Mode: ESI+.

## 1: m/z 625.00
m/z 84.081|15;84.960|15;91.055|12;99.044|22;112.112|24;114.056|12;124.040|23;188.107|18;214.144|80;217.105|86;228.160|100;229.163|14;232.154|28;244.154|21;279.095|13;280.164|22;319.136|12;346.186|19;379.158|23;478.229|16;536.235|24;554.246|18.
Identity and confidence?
Reads as inorganic or metal-containing ion. A better scan would help confirm this. Estimated probability 0.78. Retention 2.5 min.

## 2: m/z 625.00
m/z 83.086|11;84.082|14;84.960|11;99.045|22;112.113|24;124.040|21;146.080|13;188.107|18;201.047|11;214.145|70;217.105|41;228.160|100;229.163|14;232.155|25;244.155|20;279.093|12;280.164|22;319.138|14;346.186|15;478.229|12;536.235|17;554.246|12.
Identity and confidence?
Reads as inorganic or metal-containing ion. A better scan would help confirm this. Estimated probability 0.78. Retention 2.5 min.

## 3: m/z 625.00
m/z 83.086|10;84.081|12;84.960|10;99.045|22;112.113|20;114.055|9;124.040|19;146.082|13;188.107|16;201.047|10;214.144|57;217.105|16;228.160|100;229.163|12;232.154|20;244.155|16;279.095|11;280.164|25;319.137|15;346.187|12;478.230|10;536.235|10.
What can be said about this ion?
Reads as inorganic or metal-containing ion. A better scan would help confirm this. Estimated probability 0.78. Retention 2.5 min.

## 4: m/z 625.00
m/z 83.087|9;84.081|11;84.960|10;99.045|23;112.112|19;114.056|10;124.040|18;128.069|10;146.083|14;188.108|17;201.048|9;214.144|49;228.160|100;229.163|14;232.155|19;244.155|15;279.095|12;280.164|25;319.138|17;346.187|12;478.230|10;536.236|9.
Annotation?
Reads as inorganic or metal-containing ion. A better scan would help confirm this. Estimated probability 0.78. Retention 2.5 min.

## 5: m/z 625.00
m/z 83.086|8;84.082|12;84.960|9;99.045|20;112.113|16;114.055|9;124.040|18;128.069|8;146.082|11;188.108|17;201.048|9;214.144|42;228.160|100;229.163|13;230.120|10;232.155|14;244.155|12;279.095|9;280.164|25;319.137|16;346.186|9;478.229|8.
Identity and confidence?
Reads as inorganic or metal-containing ion. A better scan would help confirm this. Estimated probability 0.78. Retention 2.5 min.

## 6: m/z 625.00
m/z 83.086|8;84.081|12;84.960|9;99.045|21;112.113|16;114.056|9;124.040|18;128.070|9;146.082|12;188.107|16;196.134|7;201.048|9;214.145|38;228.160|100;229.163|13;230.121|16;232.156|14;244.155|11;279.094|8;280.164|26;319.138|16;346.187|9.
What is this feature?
Reads as inorganic or metal-containing ion. A better scan would help confirm this. Estimated probability 0.78. Retention 2.5 min.

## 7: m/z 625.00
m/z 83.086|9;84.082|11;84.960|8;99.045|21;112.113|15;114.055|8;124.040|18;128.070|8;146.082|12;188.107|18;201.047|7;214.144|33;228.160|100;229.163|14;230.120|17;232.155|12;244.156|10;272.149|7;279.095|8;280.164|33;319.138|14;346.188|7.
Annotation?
Reads as inorganic or metal-containing ion. A better scan would help confirm this. Estimated probability 0.78. Retention 2.5 min.

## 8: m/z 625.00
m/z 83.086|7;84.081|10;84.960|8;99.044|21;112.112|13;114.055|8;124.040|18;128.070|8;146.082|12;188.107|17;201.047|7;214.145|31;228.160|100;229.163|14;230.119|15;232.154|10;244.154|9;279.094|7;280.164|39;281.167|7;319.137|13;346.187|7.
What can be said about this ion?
Reads as inorganic or metal-containing ion. A better scan would help confirm this. Estimated probability 0.78. Retention 2.5 min.

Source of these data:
Source given for the study: cover crops
This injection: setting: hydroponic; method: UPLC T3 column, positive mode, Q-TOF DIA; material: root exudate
Project: CoverCrop RootExudates LCMS/MS DIA
Tags: cover crops, root exudates
